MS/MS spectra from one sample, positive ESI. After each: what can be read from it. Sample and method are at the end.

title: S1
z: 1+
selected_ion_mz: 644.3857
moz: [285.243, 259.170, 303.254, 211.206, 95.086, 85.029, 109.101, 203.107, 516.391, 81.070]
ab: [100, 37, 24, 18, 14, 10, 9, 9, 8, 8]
annotation: ["C17H33O3+", "C17H23O2+", "C17H35O4+", "C14H27O+", "C7H11+", "C4H5O2+", "C8H13+", "C13H15O2+", null, "C6H9+"]
ID: Tentative composition C29H58NO14+. Elutes at 9.4 min.

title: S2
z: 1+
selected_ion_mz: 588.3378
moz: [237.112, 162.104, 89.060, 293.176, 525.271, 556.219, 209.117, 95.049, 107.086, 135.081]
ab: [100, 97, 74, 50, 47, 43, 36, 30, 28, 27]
annotation: ["C13H17O4+", "C11H14O+•", "C4H9O2+", "C17H25O4+", "C27H41O10+ loss of C2H9NO", null, "C12H17O3+", "C6H7O+", "C8H11+", "C9H11O+"]
ID: C29H50NO11+; most likely C29H46O11 as [M+NH4]+. No structure assigned. Confidence 0.83. Elutes at 9.4 min.

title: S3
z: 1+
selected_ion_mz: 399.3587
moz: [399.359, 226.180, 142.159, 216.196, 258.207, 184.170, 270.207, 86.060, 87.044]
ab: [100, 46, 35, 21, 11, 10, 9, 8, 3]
annotation: ["C23H47N2O3+ (precursor)", "C13H24NO2+ loss of C10H23NO", "C9H20N+", "C12H26NO2+ loss of C11H21NO", "C14H28NO3+ loss of C9H19N", "C11H22NO+", "C15H28NO3+ loss of C8H19N", "C4H8NO+", "C4H7O2+"]
ID: C23H47N2O3+; most likely C23H46N2O3 as [M+H]+. No structure assigned. Confidence 0.82. Elutes at 9.4 min.

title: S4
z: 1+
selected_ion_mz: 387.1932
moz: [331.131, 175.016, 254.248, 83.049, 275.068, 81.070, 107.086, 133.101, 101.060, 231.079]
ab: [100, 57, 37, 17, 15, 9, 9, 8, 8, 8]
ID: Tentative composition C21H27N2O5+. Elutes at 9.4 min.

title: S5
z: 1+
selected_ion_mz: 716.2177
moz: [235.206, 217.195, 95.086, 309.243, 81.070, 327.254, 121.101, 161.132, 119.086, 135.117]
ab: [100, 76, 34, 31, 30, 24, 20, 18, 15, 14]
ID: Fragments with one fitting formula: 161.132 C12H17+, 135.117 C10H15+, 121.101 C9H13+, 119.086 C9H11+, 95.086 C7H11+, 81.070 C6H9+. Ranked ion formulas (unconfirmed): C34H38NO16+ 0.20. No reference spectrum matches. Elutes at 9.5 min.

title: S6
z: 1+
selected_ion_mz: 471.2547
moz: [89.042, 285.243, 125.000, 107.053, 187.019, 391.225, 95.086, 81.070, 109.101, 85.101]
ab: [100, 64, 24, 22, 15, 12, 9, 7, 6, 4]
annotation: ["C4H9S+", "C17H33O3+ loss of C4H11O4PS", "C2H6O4P+", "C4H11OS+", null, "C19H36O6P+ loss of C2H8OS", "C7H11+", "C6H9+", "C8H13+", "C6H13+"]
ID: Tentative composition C21H44O7PS+. Confidence 0.54. Elutes at 9.5 min.

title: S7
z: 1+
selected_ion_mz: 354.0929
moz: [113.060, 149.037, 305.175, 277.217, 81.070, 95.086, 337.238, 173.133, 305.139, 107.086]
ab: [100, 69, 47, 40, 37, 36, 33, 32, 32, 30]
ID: Fragments with one fitting formula: 113.060 C6H9O2+, 107.086 C8H11+, 95.086 C7H11+, 81.070 C6H9+. Formula: undetermined. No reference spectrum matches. Elutes at 9.5 min.

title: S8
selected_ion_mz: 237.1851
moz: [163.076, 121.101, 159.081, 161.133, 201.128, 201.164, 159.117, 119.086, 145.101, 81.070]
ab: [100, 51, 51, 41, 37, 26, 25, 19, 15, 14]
annotation: [null, "C9H13+ loss of C6H12O2", null, "C12H17+ loss of C3H8O2", null, "C15H21+ loss of 2 H2O", "C12H15+ loss of C3H10O2", "C9H11+ loss of C6H14O2", null, "C6H9+ loss of C9H16O2"]
ID: Ion formula C15H25O2+; adduct and structure open. Confidence 1.00. Elutes at 9.5 min.

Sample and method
Source given for the study: Ocean Environmental Samples
Mass spectrometer: Q Exactive
Method: Q Exactive LC-MS
Data set: 220420 PlumesBlooms EnvMetabOrbi
